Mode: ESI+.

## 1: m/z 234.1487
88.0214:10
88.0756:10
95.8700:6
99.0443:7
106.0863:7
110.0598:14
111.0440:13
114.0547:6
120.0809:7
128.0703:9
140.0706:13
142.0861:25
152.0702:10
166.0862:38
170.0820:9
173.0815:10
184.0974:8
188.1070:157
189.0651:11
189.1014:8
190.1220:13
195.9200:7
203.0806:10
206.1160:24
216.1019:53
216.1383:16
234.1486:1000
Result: Small ions: 140.0706 C7H10NO2+, 111.0440 C6H7O2+, 88.0756 C4H10NO+. Elutes at 131 s.

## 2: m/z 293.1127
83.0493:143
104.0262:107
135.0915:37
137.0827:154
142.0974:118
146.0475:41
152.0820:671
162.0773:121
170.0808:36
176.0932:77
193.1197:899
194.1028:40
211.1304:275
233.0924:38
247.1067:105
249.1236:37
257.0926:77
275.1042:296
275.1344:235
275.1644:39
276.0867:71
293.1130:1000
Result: Small ions: 152.0820 C7H10N3O+, 142.0974 C6H12N3O+, 83.0493 C5H7O+. Elutes at 130 s.

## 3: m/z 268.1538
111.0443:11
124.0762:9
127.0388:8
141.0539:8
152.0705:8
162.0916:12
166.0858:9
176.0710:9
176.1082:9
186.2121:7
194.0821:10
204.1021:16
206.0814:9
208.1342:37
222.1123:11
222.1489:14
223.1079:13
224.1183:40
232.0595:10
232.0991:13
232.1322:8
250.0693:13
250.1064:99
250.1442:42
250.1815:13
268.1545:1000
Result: Small ions: 152.0705 C8H10NO2+, 124.0762 C7H10NO+, 111.0443 C6H7O2+. Elutes at 122 s.

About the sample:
Source given for the study: environmental samples
Acquired on: Q Exactive
Preparation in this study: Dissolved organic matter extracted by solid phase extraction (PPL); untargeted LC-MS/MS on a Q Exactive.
Extract: solid phase extraction PPL
Setting: coral reef incubation experiment
Material: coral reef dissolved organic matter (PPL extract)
Dataset: Coral reef DOM - REACTOME Hawaii 2017
MassIVE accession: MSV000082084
